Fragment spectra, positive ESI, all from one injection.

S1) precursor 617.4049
major: 149.0961 [C10H13O+],107.0858 [C8H11+],125.0962 [C8H13O+],85.0289 [C4H5O2+],133.1014 [C10H13+],93.0703 [C7H9+],57.0343 [C3H5O+],161.0961 [C11H13O+],123.0807 [C8H11O+],119.0857 [C9H11+],105.0704 [C8H9+] | moderate: 95.0859 [C7H11+],69.0341 [C4H5O+],81.0705 [C6H9+]
-> Ion formula probably C36H57O8+. Observed at 602 s.

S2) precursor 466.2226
major: 347.0912,74.0971 [C4H12N+],333.1126 [C21H17O4+ (loss of C6H15NO2)],362.1151 [C22H18O5+•],318.0885 [C20H14O4+•],57.0706 [C4H9+],293.0802 | moderate: 303.0649,361.1059,363.0886,346.0838,319.0966 [C20H15O4+ (loss of C7H17NO2)],191.0705 [C11H11O3+],335.0914 [C20H15O5+ (loss of C7H17NO)]
-> Ion C27H32NO6+, likely [M+H]+ of C27H31NO6; structure open. This scan alone may not settle the call. Observed at 605 s.

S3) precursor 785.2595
major: 95.0860 [C7H11+],74.0970,123.0807 [C8H11O+],107.0860 [C8H11+],163.1119 [C11H15O+],57.0705 [C4H9+],109.0650 [C7H9O+],145.1016 [C11H13+],151.0758 [C9H11O2+],93.0703 [C7H9+],95.0497 [C6H7O+],105.0703 [C8H9+],109.1018 [C8H13+] | moderate: 119.0853 [C9H11+]
-> Ion formula probably C46H41O12+. This ion alone may not settle the call. Observed at 606 s.

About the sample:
Mass spectrometer: Q Exactive HF
Preparation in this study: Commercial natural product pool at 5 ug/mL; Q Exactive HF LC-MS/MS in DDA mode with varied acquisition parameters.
Sample metadata: method: DDA, NCE 50; dose: 5 ug/mL; material: commercial natural products pool
Project: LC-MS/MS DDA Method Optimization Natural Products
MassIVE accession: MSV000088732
